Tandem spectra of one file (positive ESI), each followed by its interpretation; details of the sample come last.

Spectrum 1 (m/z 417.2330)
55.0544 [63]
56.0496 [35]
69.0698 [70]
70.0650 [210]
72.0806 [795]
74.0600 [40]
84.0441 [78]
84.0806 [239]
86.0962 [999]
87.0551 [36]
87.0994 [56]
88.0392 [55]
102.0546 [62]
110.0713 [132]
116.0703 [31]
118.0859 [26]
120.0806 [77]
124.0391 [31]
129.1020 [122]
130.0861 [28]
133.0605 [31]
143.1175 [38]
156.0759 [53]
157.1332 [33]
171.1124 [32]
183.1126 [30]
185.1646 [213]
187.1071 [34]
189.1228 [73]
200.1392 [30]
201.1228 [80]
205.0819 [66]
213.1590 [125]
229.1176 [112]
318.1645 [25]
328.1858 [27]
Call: Best ion formula, uncertain: C18H33N4O7+. Eluted at 194 s.
Peak assignments: 55.0544: C4H7+; 69.0698: C5H9+; 70.0650: C4H8N+; 72.0806: C4H10N+; 84.0441: C4H6NO+; 84.0806: C5H10N+; 86.0962: C5H12N+; 88.0392: C3H6NO2+; 102.0546: C4H8NO2+; 110.0713: C5H8N3+; 120.0806: C8H10N+; 129.1020: C6H13N2O+; 156.0759: C6H10N3O2+; 185.1646: C10H21N2O+; 189.1228: C8H17N2O3+; 201.1228: C9H17N2O3+; 205.0819: C7H13N2O5+; 213.1590: C11H21N2O2+; 229.1176: C10H17N2O4+ (loss of C8H16N2O3)

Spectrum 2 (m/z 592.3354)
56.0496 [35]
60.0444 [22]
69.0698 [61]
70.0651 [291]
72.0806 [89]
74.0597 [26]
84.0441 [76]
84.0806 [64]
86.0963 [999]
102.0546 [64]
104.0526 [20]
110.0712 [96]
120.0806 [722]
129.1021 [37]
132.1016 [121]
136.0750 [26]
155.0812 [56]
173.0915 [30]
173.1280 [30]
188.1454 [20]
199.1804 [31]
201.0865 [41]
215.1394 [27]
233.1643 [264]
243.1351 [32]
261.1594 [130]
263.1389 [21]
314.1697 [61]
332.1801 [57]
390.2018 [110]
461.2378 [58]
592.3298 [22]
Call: By mass alone: 155.0812 C7H11N2O2+, 132.1016 C6H14NO2+, 120.0806 C8H10N+, 110.0712 C5H8N3+, 102.0546 C4H8NO2+, 86.0963 C5H12N+, 84.0806 C5H10N+, 84.0441 C4H6NO+, 72.0806 C4H10N+, 70.0651 C4H8N+, 69.0698 C5H9+. Often a marker: 120.0806 (phenylalanine immonium), 86.0963 (leucine or isoleucine immonium), 70.0651 (proline immonium); isomers are possible. Eluted at 261 s.

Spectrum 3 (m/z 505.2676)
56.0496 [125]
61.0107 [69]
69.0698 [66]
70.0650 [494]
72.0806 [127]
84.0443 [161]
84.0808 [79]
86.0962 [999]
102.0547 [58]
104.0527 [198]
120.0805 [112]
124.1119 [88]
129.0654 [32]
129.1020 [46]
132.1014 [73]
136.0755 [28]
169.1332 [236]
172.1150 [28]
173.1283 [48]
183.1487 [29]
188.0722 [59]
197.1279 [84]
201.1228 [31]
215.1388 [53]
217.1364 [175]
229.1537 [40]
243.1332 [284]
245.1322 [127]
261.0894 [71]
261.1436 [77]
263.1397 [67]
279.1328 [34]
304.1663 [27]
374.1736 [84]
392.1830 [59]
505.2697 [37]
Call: Best ion formula, uncertain: C22H41N4O7S+. Eluted at 256 s.
Peak assignments: 56.0496: C3H6N+; 61.0107: C2H5S+; 69.0698: C5H9+; 70.0650: C4H8N+; 72.0806: C4H10N+; 84.0443: C4H6NO+; 84.0808: C5H10N+; 86.0962: C5H12N+; 102.0547: C4H8NO2+; 104.0527: C4H10NS+; 120.0805: C8H10N+; 124.1119: C8H14N+; 129.1020: C6H13N2O+; 132.1014: C6H14NO2+; 169.1332: C9H17N2O+; 173.1283: C8H17N2O2+; 197.1279: C10H17N2O2+; 215.1388: C10H19N2O3+; 217.1364: C10H21N2OS+; 229.1537: C11H21N2O3+; 243.1332: C11H19N2O4+; 261.0894: C10H17N2O4S+; 261.1436: C11H21N2O5+; 374.1736: C16H28N3O5S+ (loss of C6H13NO2); 392.1830: C16H30N3O6S+ (loss of C6H11NO); 505.2697: precursor

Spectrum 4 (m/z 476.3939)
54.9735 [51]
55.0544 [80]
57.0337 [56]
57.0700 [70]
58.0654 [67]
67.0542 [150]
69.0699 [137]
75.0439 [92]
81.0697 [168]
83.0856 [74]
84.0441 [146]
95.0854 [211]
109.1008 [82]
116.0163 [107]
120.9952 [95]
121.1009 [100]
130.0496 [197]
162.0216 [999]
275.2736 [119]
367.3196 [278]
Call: By mass alone: 130.0496 C5H8NO3+, 121.1009 C9H13+, 109.1008 C8H13+, 95.0854 C7H11+, 84.0441 C4H6NO+, 83.0856 C6H11+, 81.0697 C6H9+, 75.0439 C3H7O2+, 69.0699 C5H9+, 67.0542 C5H7+, 58.0654 C3H8N+, 57.0700 C4H9+, 57.0337 C3H5O+, 55.0544 C4H7+. Eluted at 496 s.

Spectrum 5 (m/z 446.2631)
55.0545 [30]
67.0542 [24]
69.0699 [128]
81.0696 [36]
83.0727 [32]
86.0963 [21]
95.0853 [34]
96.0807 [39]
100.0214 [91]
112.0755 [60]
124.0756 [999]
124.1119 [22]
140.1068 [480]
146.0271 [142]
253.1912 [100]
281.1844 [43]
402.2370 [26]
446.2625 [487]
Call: By mass alone: 140.1068 C8H14NO+, 124.0756 C7H10NO+, 112.0755 C6H10NO+, 69.0699 C5H9+. Eluted at 357 s.

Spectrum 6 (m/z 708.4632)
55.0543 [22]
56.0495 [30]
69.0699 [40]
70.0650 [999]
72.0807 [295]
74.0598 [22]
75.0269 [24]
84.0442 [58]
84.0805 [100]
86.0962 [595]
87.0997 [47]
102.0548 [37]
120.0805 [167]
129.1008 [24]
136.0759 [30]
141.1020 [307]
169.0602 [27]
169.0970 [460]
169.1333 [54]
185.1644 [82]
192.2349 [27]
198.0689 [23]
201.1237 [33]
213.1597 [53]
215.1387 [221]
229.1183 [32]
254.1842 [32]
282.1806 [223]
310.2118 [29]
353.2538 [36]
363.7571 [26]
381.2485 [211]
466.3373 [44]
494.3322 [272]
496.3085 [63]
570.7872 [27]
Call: Best ion formula, uncertain: C35H62N7O8+. Eluted at 282 s.
Peak assignments: 70.0650: C4H8N+; 72.0807: C4H10N+; 84.0442: C4H6NO+; 84.0805: C5H10N+; 86.0962: C5H12N+; 120.0805: C8H10N+; 141.1020: C7H13N2O+; 169.0970: C8H13N2O2+; 169.1333: C9H17N2O+; 185.1644: C10H21N2O+; 213.1597: C11H21N2O2+; 215.1387: C10H19N2O3+; 282.1806: C14H24N3O3+; 494.3322: C25H44N5O5+; 496.3085: C19H42N7O8+

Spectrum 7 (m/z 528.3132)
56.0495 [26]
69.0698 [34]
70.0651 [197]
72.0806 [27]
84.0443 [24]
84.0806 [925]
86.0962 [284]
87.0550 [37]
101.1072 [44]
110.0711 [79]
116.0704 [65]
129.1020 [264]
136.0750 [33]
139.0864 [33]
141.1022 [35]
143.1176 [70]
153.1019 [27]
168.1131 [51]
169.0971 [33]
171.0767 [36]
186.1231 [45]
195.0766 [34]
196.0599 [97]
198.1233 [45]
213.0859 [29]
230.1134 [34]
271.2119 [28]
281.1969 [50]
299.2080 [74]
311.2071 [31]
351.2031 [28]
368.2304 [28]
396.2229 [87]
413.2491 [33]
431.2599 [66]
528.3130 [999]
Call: By mass alone: 168.1131 C8H14N3O+, 143.1176 C7H15N2O+, 129.1020 C6H13N2O+, 116.0704 C5H10NO2+, 110.0711 C5H8N3+, 86.0962 C5H12N+, 84.0806 C5H10N+, 70.0651 C4H8N+. Often a marker: 86.0962 (leucine or isoleucine immonium), 84.0806 (lysine or pipecolate immonium), 70.0651 (proline immonium); isomers are possible. Eluted at 176 s.

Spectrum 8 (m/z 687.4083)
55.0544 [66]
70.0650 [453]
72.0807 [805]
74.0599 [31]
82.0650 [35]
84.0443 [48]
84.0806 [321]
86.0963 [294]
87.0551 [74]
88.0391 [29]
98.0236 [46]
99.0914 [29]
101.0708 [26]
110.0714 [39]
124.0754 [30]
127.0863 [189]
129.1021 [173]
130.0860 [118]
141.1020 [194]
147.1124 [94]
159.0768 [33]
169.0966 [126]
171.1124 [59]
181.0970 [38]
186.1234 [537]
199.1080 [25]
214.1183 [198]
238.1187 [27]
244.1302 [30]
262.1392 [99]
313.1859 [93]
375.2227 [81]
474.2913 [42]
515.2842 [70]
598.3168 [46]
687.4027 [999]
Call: By mass alone: 171.1124 C8H15N2O2+, 169.0966 C8H13N2O2+, 147.1124 C6H15N2O2+, 141.1020 C7H13N2O+, 130.0860 C6H12NO2+, 129.1021 C6H13N2O+, 127.0863 C6H11N2O+, 98.0236 C4H4NO2+, 87.0551 C3H7N2O+, 86.0963 C5H12N+, 84.0806 C5H10N+, 84.0443 C4H6NO+, 72.0807 C4H10N+, 70.0650 C4H8N+, 55.0544 C4H7+. Often a marker: 86.0963 (leucine or isoleucine immonium), 84.0806 (lysine or pipecolate immonium), 70.0650 (proline immonium); isomers are possible. Eluted at 200 s.

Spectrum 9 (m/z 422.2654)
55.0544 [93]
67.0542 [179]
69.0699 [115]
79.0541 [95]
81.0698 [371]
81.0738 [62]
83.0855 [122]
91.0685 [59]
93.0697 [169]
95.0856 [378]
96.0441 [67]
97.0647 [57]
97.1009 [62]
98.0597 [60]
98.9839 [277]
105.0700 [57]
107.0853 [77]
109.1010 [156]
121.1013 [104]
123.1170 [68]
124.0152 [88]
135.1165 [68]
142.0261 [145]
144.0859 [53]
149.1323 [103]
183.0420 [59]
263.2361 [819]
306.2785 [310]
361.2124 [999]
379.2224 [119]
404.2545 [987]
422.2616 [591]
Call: Losses from the precursor: H2O to 404.2545. Candidate ion formulas, none certain: C20H41NO6P+, score 0.78; C22H36N3O5+, score 0.11; C25H37NNaO3+, score 0.08. Top candidate: [M+H]+ of C20H40NO6P. Under C20H41NO6P+: main product ions: 404.2545 C20H39NO5P+, 379.2224 C18H36O6P+, 361.2124 C18H34O5P+, 263.2361 C18H31O+, 183.0420 C5H12O5P+, 149.1323 C11H17+, 142.0261 C2H9NO4P+, 135.1165 C10H15+, 124.0152 C2H7NO3P+, 123.1170 C9H15+, 121.1013 C9H13+, 109.1010 C8H13+, 107.0853 C8H11+, 105.0700 C8H9+, 98.9839 H4O4P+, 98.0597 C5H8NO+, 97.1009 C7H13+, 97.0647 C6H9O+, 96.0441 C5H6NO+, 95.0856 C7H11+, 93.0697 C7H9+, 83.0855 C6H11+, 81.0698 C6H9+, 79.0541 C6H7+, 69.0699 C5H9+, 67.0542 C5H7+, 55.0544 C4H7+. Eluted at 355 s.

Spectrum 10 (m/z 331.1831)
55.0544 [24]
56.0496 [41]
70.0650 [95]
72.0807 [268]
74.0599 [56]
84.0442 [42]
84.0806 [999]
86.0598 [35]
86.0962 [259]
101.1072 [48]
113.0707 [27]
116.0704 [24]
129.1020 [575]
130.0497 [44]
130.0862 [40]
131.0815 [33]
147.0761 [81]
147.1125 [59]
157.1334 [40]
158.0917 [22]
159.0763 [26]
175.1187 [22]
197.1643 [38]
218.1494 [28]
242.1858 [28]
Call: By mass alone: 147.1125 C6H15N2O2+, 147.0761 C5H11N2O3+, 129.1020 C6H13N2O+, 86.0962 C5H12N+, 84.0806 C5H10N+, 74.0599 C3H8NO+, 72.0807 C4H10N+, 70.0650 C4H8N+. Often a marker: 86.0962 (leucine or isoleucine immonium), 84.0806 (lysine or pipecolate immonium); isomers are possible. Candidate ion formulas, none certain: C19H27N2OS+, score 0.19. Eluted at 63 s.

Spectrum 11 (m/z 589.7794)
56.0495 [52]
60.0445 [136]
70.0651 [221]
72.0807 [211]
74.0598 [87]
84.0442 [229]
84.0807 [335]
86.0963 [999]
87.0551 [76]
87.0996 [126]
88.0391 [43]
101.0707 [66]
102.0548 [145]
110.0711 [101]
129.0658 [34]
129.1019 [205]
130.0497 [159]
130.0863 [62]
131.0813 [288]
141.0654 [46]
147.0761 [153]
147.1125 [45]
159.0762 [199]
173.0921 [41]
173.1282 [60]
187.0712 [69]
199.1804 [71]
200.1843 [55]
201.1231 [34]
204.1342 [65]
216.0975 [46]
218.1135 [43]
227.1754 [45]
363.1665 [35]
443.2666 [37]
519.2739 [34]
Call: By mass alone: 173.1282 C8H17N2O2+, 159.0762 C6H11N2O3+, 147.0761 C5H11N2O3+, 131.0813 C5H11N2O2+, 130.0863 C6H12NO2+, 130.0497 C5H8NO3+, 129.1019 C6H13N2O+, 110.0711 C5H8N3+, 102.0548 C4H8NO2+, 101.0707 C4H9N2O+, 87.0551 C3H7N2O+, 86.0963 C5H12N+, 84.0807 C5H10N+, 84.0442 C4H6NO+, 74.0598 C3H8NO+, 72.0807 C4H10N+, 70.0651 C4H8N+, 60.0445 C2H6NO+, 56.0495 C3H6N+. Often a marker: 86.0963 (leucine or isoleucine immonium), 84.0807 (lysine or pipecolate immonium), 84.0442 (glutamate or glutamine fragment); isomers are possible. Eluted at 202 s.

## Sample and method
Organism: Mus musculus
Mass spectrometer: Q Exactive
Extract: 70% methanol
Material: feces
Project: BAAT knockout mouse metabolome
